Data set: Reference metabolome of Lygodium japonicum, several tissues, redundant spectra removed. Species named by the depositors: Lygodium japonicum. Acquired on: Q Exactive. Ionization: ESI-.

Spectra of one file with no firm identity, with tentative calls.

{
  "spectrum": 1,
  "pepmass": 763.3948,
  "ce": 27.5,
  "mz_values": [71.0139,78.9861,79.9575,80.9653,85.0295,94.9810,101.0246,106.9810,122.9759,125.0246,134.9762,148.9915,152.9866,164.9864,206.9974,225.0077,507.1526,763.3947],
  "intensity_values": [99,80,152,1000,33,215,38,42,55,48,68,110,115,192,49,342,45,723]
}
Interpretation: A weak lead: SQDG 28:3;O2, C37H64O14S, [M-H]-.
Annotated peaks: m/z 763.3947 precursor | m/z 225.0077 C6H9O7S- | m/z 206.9974 C6H7O6S- | m/z 164.9864 C4H5O5S- | m/z 152.9866 C3H5O5S- | m/z 148.9915 C4H5O4S- | m/z 134.9762 C3H3O4S- | m/z 125.0246 C6H5O3- | m/z 122.9759 C2H3O4S- | m/z 106.9810 C2H3O3S- | m/z 94.9810 CH3O3S- | m/z 80.9653 HO3S- | m/z 78.9861 CH3O2S- | m/z 71.0139 C3H3O2-

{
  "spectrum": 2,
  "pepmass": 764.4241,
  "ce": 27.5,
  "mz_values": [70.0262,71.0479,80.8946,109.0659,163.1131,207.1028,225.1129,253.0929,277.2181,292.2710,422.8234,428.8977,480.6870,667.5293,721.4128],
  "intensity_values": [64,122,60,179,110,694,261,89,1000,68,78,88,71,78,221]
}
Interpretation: Fragments with one fitting formula: 163.1131 C11H15O-, 109.0659 C7H9O-. No confident formula. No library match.

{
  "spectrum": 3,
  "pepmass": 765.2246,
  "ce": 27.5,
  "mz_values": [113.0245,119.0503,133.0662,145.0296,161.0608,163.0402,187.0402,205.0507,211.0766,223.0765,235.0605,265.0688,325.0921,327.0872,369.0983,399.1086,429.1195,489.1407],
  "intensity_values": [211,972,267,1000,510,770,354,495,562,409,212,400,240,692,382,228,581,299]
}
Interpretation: Ion C35H41O19-, likely [M-H]- of C35H42O19; structure open.
Annotated peaks: m/z 489.1407 C24H25O11- | m/z 429.1195 C22H21O9- | m/z 399.1086 C21H19O8- | m/z 369.0983 C20H17O7- | m/z 327.0872 C18H15O6- | m/z 223.0765 C15H11O2- | m/z 211.0766 C14H11O2- | m/z 205.0507 C11H9O4- | m/z 187.0402 C11H7O3- | m/z 163.0402 C9H7O3- | m/z 161.0608 C10H9O2- | m/z 145.0296 C9H5O2- | m/z 133.0662 C9H9O- | m/z 119.0503 C8H7O- | m/z 113.0245 C5H5O3-

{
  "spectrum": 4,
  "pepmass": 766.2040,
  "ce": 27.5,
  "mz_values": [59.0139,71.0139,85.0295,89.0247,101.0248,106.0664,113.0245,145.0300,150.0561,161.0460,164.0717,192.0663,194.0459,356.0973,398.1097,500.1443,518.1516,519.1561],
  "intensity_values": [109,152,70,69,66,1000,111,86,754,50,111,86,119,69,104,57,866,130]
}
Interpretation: Fragments with one fitting formula: 113.0245 C5H5O3-, 106.0664 C7H8N-, 101.0248 C4H5O3-, 89.0247 C3H5O3-, 85.0295 C4H5O2-, 71.0139 C3H3O2-, 59.0139 C2H3O2-. No confident formula. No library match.

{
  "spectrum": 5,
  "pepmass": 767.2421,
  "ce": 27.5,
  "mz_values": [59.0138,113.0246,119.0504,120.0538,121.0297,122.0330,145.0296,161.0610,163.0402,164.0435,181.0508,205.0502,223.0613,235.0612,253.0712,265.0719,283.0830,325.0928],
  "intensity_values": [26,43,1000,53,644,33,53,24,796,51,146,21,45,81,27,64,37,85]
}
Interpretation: Ion formula probably C35H43O19-.
Annotated peaks: m/z 325.0928 C15H17O8- | m/z 265.0719 C13H13O6- | m/z 235.0612 C12H11O5- | m/z 223.0613 C11H11O5- | m/z 181.0508 C9H9O4- | m/z 163.0402 C9H7O3- | m/z 145.0296 C9H5O2- | m/z 121.0297 C7H5O2- | m/z 119.0504 C8H7O- | m/z 113.0246 C5H5O3-

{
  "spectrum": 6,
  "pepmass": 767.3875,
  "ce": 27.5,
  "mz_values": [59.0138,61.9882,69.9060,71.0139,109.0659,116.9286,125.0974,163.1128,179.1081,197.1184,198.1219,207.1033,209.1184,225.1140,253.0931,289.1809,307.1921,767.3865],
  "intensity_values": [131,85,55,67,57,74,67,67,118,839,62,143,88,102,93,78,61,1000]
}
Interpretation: Fragments with one fitting formula: 163.1128 C11H15O-, 125.0974 C8H13O-, 109.0659 C7H9O-, 71.0139 C3H3O2-, 59.0138 C2H3O2-. No confident formula. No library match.

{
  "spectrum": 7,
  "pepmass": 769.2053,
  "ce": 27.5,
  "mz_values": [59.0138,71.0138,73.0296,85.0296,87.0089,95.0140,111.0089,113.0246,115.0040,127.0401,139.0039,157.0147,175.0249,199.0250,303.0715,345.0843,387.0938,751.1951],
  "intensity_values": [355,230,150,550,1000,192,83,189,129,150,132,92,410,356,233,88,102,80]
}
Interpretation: Fragments with one fitting formula: 157.0147 C6H5O5-, 127.0401 C6H7O3-, 115.0040 C4H3O4-, 113.0246 C5H5O3-, 111.0089 C5H3O3-, 95.0140 C5H3O2-, 87.0089 C3H3O3-, 85.0296 C4H5O2-, 73.0296 C3H5O2-, 71.0138 C3H3O2-, 59.0138 C2H3O2-. Often a marker: 113.0246 (hexuronic acid or hexose fragment); isomers are possible. No confident formula. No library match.

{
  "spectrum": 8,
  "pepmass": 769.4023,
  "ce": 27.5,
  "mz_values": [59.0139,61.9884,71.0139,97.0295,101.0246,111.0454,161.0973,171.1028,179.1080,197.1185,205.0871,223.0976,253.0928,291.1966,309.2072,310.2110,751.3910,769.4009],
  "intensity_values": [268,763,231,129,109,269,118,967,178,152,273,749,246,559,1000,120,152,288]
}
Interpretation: Ion formula probably C39H61O15-.
Annotated peaks: m/z 769.4009 precursor | m/z 751.3910 C39H59O14- loss of H2O | m/z 309.2072 C18H29O4- | m/z 291.1966 C18H27O3- | m/z 253.0928 C9H17O8- | m/z 223.0976 C12H15O4- | m/z 205.0871 C12H13O3- | m/z 197.1185 C11H17O3- | m/z 179.1080 C11H15O2- | m/z 171.1028 C9H15O3- | m/z 161.0973 C11H13O- | m/z 111.0454 C6H7O2- | m/z 101.0246 C4H5O3- | m/z 97.0295 C5H5O2- | m/z 71.0139 C3H3O2- | m/z 59.0139 C2H3O2-

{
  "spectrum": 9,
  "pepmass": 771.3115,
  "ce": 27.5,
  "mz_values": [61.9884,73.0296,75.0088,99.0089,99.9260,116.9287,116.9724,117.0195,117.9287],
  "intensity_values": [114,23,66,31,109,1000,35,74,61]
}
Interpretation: Fragments with one fitting formula: 117.0195 C4H5O4-, 75.0088 C2H3O3-. No confident formula. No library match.

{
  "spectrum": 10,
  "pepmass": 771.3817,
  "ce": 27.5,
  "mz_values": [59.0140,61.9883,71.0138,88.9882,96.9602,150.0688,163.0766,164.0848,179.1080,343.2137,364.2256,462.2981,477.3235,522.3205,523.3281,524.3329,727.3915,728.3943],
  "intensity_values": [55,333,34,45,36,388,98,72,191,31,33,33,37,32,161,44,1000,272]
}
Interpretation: Ion formula probably C38H59O16-.
Annotated peaks: m/z 727.3915 C37H59O14- loss of CO2 | m/z 523.3281 C29H47O8- | m/z 179.1080 C11H15O2- | m/z 163.0766 C10H11O2- | m/z 150.0688 C9H10O2-• | m/z 88.9882 C2HO4- | m/z 59.0140 C2H3O2-

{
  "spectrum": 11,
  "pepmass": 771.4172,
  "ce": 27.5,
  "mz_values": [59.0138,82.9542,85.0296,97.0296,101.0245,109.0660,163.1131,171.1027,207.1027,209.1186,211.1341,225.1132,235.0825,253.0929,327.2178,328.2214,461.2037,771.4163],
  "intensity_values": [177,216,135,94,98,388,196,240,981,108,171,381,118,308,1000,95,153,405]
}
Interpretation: Fragments with one fitting formula: 163.1131 C11H15O-, 109.0660 C7H9O-, 101.0245 C4H5O3-, 97.0296 C5H5O2-, 85.0296 C4H5O2-, 59.0138 C2H3O2-. No confident formula. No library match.

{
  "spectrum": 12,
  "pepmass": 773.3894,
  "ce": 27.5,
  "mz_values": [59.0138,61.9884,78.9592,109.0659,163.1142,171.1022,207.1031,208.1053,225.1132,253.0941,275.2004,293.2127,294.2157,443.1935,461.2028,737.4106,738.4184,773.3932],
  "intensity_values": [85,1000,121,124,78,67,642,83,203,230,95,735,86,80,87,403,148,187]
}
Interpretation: Fragments with one fitting formula: 109.0659 C7H9O-, 59.0138 C2H3O2-. No confident formula. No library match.

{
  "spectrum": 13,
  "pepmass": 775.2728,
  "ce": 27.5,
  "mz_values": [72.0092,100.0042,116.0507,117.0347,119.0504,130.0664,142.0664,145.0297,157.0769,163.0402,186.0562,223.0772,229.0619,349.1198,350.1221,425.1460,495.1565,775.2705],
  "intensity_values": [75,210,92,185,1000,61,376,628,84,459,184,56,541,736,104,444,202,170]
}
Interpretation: Ion formula probably C40H43N2O14-.
Annotated peaks: m/z 775.2705 precursor | m/z 495.1565 C29H23N2O6- | m/z 425.1460 C20H25O10- | m/z 349.1198 C20H17N2O4- | m/z 229.0619 C12H9N2O3- | m/z 223.0772 C15H11O2- | m/z 186.0562 C11H8NO2- | m/z 163.0402 C9H7O3- | m/z 157.0769 C10H9N2- | m/z 145.0297 C9H5O2- | m/z 142.0664 C10H8N- | m/z 130.0664 C9H8N- | m/z 119.0504 C8H7O- | m/z 117.0347 C8H5O- | m/z 116.0507 C8H6N- | m/z 100.0042 C3H2NO3- | m/z 72.0092 C2H2NO2-

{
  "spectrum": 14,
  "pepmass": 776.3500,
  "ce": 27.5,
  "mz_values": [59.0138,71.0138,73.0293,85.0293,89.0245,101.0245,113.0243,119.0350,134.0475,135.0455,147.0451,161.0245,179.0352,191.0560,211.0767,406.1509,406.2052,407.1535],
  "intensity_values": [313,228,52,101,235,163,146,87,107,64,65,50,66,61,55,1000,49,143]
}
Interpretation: Fragments with one fitting formula: 134.0475 C5H4N5-, 113.0243 C5H5O3-, 101.0245 C4H5O3-, 89.0245 C3H5O3-, 85.0293 C4H5O2-, 73.0293 C3H5O2-, 71.0138 C3H3O2-, 59.0138 C2H3O2-. Often a marker: 89.0245 (lactate); isomers are possible. No confident formula. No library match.

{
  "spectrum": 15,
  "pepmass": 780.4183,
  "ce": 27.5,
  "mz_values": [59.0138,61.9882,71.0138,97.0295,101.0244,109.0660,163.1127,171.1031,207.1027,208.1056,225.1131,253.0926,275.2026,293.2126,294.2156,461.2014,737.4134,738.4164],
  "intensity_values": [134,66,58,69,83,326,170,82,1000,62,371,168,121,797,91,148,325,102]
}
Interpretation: Mass differences fit HNCO to 737.4134. Fragments with one fitting formula: 171.1031 C9H15O3-, 109.0660 C7H9O-, 101.0244 C4H5O3-, 97.0295 C5H5O2-, 71.0138 C3H3O2-, 59.0138 C2H3O2-. No confident formula. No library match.

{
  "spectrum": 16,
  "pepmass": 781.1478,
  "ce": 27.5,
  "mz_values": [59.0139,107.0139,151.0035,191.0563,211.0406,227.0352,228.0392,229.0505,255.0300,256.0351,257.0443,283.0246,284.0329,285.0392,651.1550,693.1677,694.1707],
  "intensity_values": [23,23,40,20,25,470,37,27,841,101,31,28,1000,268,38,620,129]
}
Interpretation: Ion C33H33O22-, likely [M-H]- of C33H34O22; structure open.
Annotated peaks: m/z 693.1677 C31H33O18- loss of C2O4 | m/z 284.0329 C15H8O6-• | m/z 227.0352 C13H7O4-
Chance of each structure for C33H34O22 [M-H]-: 0.12 O=C(O)CC(=O)OCC1OC(Oc2cc(O)c3c(=O)c(OC4OC(COC(=O)CC(=O)O)C(O)C(O)C4O)c(-c4ccc(O)cc4)oc3c2)C(O)C(O)C1O (in silico) | 0.88 other

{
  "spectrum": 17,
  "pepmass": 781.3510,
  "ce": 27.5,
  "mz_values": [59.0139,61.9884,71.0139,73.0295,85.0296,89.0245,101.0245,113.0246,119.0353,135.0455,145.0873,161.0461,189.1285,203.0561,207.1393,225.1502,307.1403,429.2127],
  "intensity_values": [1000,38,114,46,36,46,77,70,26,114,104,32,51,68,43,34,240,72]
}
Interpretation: Fragments with one fitting formula: 145.0873 C7H13O3-, 113.0246 C5H5O3-, 101.0245 C4H5O3-, 71.0139 C3H3O2-, 59.0139 C2H3O2-. No confident formula. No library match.

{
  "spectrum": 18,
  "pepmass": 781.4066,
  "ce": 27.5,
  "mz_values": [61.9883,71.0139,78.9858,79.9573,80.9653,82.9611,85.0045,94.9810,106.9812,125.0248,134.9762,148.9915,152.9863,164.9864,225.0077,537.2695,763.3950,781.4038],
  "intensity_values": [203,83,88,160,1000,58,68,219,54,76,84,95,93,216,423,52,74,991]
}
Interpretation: Ion formula probably C37H65O15S-.
Annotated peaks: m/z 781.4038 precursor | m/z 763.3950 C37H63O14S- loss of H2O | m/z 225.0077 C6H9O7S- | m/z 164.9864 C4H5O5S- | m/z 152.9863 C3H5O5S- | m/z 148.9915 C4H5O4S- | m/z 134.9762 C3H3O4S- | m/z 125.0248 C6H5O3- | m/z 106.9812 C2H3O3S- | m/z 94.9810 CH3O3S- | m/z 80.9653 HO3S- | m/z 78.9858 CH3O2S- | m/z 71.0139 C3H3O2-

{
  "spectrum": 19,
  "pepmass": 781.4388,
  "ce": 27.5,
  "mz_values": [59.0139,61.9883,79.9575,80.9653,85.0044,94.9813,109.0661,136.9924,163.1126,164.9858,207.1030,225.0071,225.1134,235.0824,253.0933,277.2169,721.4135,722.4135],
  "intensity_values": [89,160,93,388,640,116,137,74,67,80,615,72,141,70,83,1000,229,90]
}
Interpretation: Fragments with one fitting formula: 109.0661 C7H9O-, 59.0139 C2H3O2-. No confident formula. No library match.

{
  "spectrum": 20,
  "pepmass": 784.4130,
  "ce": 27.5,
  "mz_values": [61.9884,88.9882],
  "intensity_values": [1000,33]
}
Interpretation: Ion formula probably C39H62NO15-.

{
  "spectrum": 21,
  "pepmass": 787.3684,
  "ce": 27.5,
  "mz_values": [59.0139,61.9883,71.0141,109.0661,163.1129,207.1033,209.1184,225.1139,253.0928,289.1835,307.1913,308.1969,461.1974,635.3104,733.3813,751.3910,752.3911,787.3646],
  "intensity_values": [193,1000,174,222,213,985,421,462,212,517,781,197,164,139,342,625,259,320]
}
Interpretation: Fragments with one fitting formula: 163.1129 C11H15O-, 109.0661 C7H9O-, 71.0141 C3H3O2-, 59.0139 C2H3O2-. No confident formula. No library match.

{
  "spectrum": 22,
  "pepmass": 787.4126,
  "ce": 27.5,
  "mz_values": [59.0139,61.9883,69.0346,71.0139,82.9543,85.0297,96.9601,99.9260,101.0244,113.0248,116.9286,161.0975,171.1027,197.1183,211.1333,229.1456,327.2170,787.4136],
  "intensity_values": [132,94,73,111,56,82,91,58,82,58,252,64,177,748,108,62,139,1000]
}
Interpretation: Fragments with one fitting formula: 171.1027 C9H15O3-, 113.0248 C5H5O3-, 101.0244 C4H5O3-, 85.0297 C4H5O2-, 71.0139 C3H3O2-, 69.0346 C4H5O-, 59.0139 C2H3O2-. No confident formula. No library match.

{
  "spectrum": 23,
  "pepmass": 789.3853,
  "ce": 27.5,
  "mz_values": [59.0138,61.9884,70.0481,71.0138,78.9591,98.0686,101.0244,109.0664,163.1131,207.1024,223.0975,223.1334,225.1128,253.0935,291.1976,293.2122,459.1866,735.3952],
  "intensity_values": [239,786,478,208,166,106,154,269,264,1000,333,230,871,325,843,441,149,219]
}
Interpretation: Fragments with one fitting formula: 163.1131 C11H15O-, 109.0664 C7H9O-, 101.0244 C4H5O3-, 71.0138 C3H3O2-, 59.0138 C2H3O2-. No confident formula. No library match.

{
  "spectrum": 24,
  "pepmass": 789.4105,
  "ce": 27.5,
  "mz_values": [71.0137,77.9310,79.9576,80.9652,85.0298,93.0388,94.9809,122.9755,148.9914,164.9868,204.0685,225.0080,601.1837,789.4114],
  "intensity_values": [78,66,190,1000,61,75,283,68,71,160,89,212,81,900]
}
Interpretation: Fragments with one fitting formula: 85.0298 C4H5O2-, 71.0137 C3H3O2-. No confident formula. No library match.

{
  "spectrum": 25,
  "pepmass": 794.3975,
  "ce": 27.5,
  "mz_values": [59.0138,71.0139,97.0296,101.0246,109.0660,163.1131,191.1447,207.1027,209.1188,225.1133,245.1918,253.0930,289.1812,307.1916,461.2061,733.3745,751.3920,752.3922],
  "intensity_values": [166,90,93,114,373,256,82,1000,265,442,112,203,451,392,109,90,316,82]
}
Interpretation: Mass differences fit HNCO to 751.3920. Fragments with one fitting formula: 163.1131 C11H15O-, 109.0660 C7H9O-, 101.0246 C4H5O3-, 97.0296 C5H5O2-, 71.0139 C3H3O2-, 59.0138 C2H3O2-. No confident formula. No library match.
